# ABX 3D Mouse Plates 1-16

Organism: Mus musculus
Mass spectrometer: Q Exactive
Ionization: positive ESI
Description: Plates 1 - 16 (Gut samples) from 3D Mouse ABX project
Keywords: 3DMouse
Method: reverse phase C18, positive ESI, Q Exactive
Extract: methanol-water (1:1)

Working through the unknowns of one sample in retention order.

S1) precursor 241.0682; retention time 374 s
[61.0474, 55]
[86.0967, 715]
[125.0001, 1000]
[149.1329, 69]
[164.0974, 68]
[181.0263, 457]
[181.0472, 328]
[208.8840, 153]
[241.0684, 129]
Mass differences fit C2H4O2 to 181.0472.

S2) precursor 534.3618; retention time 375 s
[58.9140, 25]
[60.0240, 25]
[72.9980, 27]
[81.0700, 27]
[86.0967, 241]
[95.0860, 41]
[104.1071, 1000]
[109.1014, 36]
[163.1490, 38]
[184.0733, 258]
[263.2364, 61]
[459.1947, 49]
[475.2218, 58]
Low-mass fragments fit 104.1071 C5H14NO+, 86.0967 C5H12N+. Formula candidates: C27H52NO9+ (score 0.13, explains 76%).

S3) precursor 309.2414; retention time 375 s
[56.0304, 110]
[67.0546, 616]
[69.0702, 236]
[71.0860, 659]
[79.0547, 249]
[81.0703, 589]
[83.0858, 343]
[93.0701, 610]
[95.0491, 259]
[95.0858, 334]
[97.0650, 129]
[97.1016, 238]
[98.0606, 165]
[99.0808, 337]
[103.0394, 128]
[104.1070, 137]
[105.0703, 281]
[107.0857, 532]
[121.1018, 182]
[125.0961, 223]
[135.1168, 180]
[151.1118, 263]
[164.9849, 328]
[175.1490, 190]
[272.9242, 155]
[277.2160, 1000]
Tentatively the lipid FA 18:3;O methyl ester (C19H32O3, [M+H]+).
Peak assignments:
- 67.0546 C5H7+
- 69.0702 C5H9+
- 71.0860 C5H11+
- 79.0547 C6H7+
- 81.0703 C6H9+
- 83.0858 C6H11+
- 93.0701 C7H9+
- 95.0491 C6H7O+
- 95.0858 C7H11+
- 97.0650 C6H9O+
- 97.1016 C7H13+
- 99.0808 C6H11O+
- 103.0394 C4H7O3+
- 105.0703 C8H9+
- 107.0857 C8H11+
- 121.1018 C9H13+
- 125.0961 C8H13O+
- 135.1168 C10H15+
- 151.1118 C10H15O+
- 175.1490 C13H19+
- 277.2160 C18H29O2+

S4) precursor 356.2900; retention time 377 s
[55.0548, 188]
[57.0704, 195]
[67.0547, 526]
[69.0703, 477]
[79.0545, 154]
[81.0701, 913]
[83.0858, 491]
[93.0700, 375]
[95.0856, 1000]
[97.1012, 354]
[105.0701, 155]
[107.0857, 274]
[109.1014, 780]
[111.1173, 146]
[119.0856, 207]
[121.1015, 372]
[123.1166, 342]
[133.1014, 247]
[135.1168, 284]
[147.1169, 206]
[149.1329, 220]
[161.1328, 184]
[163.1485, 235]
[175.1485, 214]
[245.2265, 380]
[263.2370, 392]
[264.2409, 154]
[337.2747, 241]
Formula candidates: C19H38N3O3+ (score 0.89, explains 96%). If right, neutral C19H37N3O3, [M+H]+. Under C19H38N3O3+: peaks explained: 263.2370 C18H31O+, 245.2265 C18H29+, 175.1485 C13H19+, 163.1485 C12H19+, 161.1328 C12H17+, 149.1329 C11H17+, 147.1169 C11H15+, 135.1168 C10H15+, 133.1014 C10H13+, 123.1166 C9H15+, 121.1015 C9H13+, 119.0856 C9H11+, 111.1173 C8H15+, 109.1014 C8H13+, 107.0857 C8H11+, 105.0701 C8H9+, 97.1012 C7H13+, 95.0856 C7H11+, 93.0700 C7H9+, 83.0858 C6H11+, 81.0701 C6H9+, 79.0545 C6H7+, 69.0703 C5H9+, 67.0547 C5H7+, 57.0704 C4H9+, 55.0548 C4H7+.

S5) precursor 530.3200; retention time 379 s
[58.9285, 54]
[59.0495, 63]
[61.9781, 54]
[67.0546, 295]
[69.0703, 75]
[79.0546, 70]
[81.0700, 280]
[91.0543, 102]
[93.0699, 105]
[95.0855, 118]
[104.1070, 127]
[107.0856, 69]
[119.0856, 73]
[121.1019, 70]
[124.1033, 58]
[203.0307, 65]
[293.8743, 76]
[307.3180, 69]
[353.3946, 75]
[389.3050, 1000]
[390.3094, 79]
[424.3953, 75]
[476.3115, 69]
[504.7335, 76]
Tentatively the lipid LPC 17:1 or its isomer PC O-17:1 (C25H50NO7P, [M+Na]+). This scan alone may not settle the call.
Peak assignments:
- 59.0495 C3H7O+
- 67.0546 C5H7+
- 69.0703 C5H9+
- 79.0546 C6H7+
- 81.0700 C6H9+
- 91.0543 C7H7+
- 93.0699 C7H9+
- 95.0855 C7H11+
- 104.1070 C5H14NO+
- 107.0856 C8H11+
- 119.0856 C9H11+
- 121.1019 C9H13+
- 476.3115 C22H48NNaO6P+

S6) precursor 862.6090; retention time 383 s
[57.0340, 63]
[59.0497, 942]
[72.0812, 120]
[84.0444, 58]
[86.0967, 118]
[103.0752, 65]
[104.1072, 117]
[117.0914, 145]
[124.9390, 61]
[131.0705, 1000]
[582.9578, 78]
Low-mass fragments fit 131.0705 C6H11O3+, 117.0914 C6H13O2+, 104.1072 C5H14NO+, 103.0752 C5H11O2+, 86.0967 C5H12N+, 84.0444 C4H6NO+, 72.0812 C4H10N+, 59.0497 C3H7O+, 57.0340 C3H5O+.

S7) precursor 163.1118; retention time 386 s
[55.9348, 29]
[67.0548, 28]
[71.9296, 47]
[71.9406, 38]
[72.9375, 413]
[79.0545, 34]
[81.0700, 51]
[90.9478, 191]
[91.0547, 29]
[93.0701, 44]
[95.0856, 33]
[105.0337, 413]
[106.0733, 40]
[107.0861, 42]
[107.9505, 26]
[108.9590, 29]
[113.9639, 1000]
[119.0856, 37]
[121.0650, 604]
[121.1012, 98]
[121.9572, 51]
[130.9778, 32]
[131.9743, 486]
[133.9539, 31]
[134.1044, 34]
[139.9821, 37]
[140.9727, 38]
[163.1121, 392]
Tentative composition C11H15O+. Much of the strong signal is not assigned to this ion.

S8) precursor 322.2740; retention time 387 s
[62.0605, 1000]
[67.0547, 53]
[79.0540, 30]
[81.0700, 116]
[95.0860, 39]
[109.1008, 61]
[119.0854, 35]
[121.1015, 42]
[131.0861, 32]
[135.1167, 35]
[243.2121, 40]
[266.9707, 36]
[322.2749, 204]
Tentatively the lipid NAE 18:3 (C20H35NO2, [M+H]+).
Peak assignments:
- 62.0605 C2H8NO+
- 67.0547 C5H7+
- 81.0700 C6H9+
- 109.1008 C8H13+
- 121.1015 C9H13+
- 322.2749 precursor

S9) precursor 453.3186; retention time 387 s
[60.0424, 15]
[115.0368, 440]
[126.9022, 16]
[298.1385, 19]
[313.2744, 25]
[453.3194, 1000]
Tentative composition C24H46NaO6+.
Chance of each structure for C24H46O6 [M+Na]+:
- Sorbitan stearate, CCCCCCCCCCCCCCCCCC(=O)OCC(O)C1OCC(O)C1O 0.14
- other 0.86
Peak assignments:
- 115.0368 C3H8NaO3+
- 313.2744 C19H37O3+
- 453.3194 precursor

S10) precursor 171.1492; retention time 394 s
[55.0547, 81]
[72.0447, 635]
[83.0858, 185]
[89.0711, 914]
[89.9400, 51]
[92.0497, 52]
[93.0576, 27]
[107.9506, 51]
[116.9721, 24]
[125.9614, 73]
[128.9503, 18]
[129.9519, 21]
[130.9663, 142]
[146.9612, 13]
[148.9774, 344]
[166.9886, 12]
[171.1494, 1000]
Tentatively 3-Cyclohexyl-1,1-dimethylurea, CN(C)C(=O)NC1CCCCC1 (C9H18N2O, [M+H]+).
Chance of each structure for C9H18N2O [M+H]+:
- 3-Cyclohexyl-1,1-dimethylurea, CN(C)C(=O)NC1CCCCC1 0.58
- other 0.42
Peak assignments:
- 55.0547 C4H7+
- 72.0447 C3H6NO+
- 83.0858 C6H11+
- 89.0711 C3H9N2O+
- 92.0497 C6H6N+
- 171.1494 precursor

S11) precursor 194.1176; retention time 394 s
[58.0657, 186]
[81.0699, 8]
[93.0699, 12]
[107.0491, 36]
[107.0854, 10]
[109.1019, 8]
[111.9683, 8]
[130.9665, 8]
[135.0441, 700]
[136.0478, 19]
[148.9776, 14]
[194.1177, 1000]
Tentatively (4-carboxyphenyl)methyl-trimethylazanium, C[N+](C)(C)Cc1ccc(C(=O)O)cc1 (C11H16NO2, [M]+).
Chance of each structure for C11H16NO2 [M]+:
- (4-carboxyphenyl)methyl-trimethylazanium, C[N+](C)(C)Cc1ccc(C(=O)O)cc1 0.58
- (3-carboxyphenyl)methyl-trimethylazanium, C[N+](C)(C)Cc1cccc(C(=O)O)c1 0.06
- other 0.36
Peak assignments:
- 58.0657 C3H8N+
- 107.0491 C7H7O+
- 135.0441 C8H7O2+
- 194.1177 precursor

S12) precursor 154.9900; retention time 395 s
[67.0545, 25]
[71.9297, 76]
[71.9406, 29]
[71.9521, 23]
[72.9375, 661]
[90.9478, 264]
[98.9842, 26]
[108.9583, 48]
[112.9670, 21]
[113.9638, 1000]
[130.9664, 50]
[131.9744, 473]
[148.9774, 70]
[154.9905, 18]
Reads as inorganic or metal-containing ion.

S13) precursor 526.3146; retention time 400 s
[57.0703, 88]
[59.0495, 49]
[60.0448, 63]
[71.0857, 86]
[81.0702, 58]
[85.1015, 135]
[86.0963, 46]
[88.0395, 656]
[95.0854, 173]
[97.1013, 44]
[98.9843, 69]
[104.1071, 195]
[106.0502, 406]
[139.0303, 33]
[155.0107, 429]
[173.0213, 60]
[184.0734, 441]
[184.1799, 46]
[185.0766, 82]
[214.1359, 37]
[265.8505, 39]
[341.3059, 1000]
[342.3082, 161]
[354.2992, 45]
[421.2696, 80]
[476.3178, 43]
Tentatively the lipid LPS 18:0 (C24H48NO9P, [M+H]+).
Peak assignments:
- 57.0703 C4H9+
- 59.0495 C3H7O+
- 60.0448 C2H6NO+
- 71.0857 C5H11+
- 81.0702 C6H9+
- 85.1015 C6H13+
- 86.0963 C5H12N+
- 88.0395 C3H6NO2+
- 95.0854 C7H11+
- 97.1013 C7H13+
- 98.9843 H4O4P+
- 104.1071 C5H14NO+
- 106.0502 C3H8NO3+
- 155.0107 C3H8O5P+
- 173.0213 C3H10O6P+
- 184.0734 C5H15NO4P+
- 341.3059 C21H41O3+

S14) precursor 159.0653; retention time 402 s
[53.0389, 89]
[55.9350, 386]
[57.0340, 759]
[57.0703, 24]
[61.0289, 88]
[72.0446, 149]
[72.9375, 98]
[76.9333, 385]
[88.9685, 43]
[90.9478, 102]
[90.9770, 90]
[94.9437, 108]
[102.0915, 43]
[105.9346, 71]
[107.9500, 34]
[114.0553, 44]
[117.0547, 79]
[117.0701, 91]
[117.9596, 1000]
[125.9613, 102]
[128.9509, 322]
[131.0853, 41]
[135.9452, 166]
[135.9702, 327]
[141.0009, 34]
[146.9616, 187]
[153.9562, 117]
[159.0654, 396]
C7H11O4+; most likely C7H10O4 as [M+H]+. No structure assigned.

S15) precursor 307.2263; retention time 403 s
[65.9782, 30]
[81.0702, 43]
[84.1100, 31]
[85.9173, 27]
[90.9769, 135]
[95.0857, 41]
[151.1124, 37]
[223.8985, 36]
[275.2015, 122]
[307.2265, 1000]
Tentative composition C19H31O3+.

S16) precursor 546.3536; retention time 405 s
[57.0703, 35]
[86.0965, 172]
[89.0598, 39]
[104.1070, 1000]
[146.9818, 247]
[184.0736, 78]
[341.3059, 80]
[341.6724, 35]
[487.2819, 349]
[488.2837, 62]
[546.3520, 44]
C26H54NNaO7P+; most likely C26H54NO7P as [M+Na]+. No structure assigned. Likely class: Glycerophospholipids.
Peak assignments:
- 86.0965 C5H12N+
- 104.1070 C5H14NO+
- 146.9818 C2H5NaO4P+
- 341.3059 C21H41O3+
- 487.2819 C23H45NaO7P+
- 546.3520 precursor

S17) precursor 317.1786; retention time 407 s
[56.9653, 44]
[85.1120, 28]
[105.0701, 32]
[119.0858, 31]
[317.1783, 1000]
Tentative composition C17H25N4S+. This scan alone may not settle the call.

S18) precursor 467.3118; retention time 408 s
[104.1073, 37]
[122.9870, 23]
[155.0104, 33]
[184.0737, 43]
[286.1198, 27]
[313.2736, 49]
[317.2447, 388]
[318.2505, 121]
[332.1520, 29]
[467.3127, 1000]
Tentative composition C28H44NaO4+. This scan alone may not settle the call.
Peak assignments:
- 184.0737 C9H12O4+•
- 313.2736 C19H37O3+
- 317.2447 C19H34NaO2+
- 467.3127 precursor

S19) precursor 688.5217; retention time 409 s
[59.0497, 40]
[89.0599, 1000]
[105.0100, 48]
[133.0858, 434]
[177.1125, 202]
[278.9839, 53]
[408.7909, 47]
Tentatively CCCCCCCCCCCCOCCOCCOCCOCCOCCOCCOCCOCCOCCOCCOCCO or a related isomer (C34H70O12, [M+NH4]+). Likely class: Organooxygen compounds.
Chance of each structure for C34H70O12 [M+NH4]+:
- CCCCCCCCCCCCOCCOCCOCCOCCOCCOCCOCCOCCOCCOCCOCCO 0.68
- other 0.32
Peak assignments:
- 59.0497 C3H7O+
- 89.0599 C4H9O2+
- 133.0858 C6H13O3+
- 177.1125 C8H17O4+
